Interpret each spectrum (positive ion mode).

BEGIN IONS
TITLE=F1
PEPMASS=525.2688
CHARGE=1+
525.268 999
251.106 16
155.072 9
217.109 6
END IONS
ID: Likely formula C22H46O11 ([M+K]+, ion C22H46KO11+). Another ion of the same compound would help confirm this. Estimated probability 0.80. Eluted at 3.0 min.
Fragment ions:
  217.109: C10H17O5+
  525.268: C22H46KO11+ (precursor)

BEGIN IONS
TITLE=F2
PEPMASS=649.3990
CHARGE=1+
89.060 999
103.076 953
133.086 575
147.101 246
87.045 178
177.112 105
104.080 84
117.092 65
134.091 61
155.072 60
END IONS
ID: [M+H]+ of C29H60O15; a weak lead is COCCOCCOCCOCCOCCOCCOCCOCCOCCOCCOCCOCCOCCOCCO or something close to it. Estimated probability 0.52. Eluted at 3.0 min.
Fragment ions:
  87.045: C4H7O2+
  89.060: C4H9O2+
  103.076: C5H11O2+
  117.092: C6H13O2+
  147.101: C7H15O3+
  177.112: C8H17O4+
Candidates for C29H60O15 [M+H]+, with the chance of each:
  COCCOCCOCCOCCOCCOCCOCCOCCOCCOCCOCCOCCOCCOCCO (0.40)
  other (0.60)

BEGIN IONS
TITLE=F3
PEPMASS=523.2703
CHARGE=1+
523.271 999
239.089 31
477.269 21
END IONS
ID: Likely formula C22H44O12 ([M+Na]+, ion C22H44NaO12+). Class: Carboxylic acids and derivatives. Another ion of the same compound would help confirm this. Estimated probability 0.88. Eluted at 3.0 min.
Fragment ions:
  477.269: C21H42NaO10+
  523.271: C22H44NaO12+ (precursor)

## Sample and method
Source: Homo sapiens
Instrument: Q Exactive
Study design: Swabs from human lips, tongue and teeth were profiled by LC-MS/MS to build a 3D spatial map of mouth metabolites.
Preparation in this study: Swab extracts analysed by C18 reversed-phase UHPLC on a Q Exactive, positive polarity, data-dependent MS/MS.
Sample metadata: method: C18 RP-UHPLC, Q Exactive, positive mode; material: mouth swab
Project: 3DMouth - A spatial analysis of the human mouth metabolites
Tags: Human, Swab, Mouth, Teeth
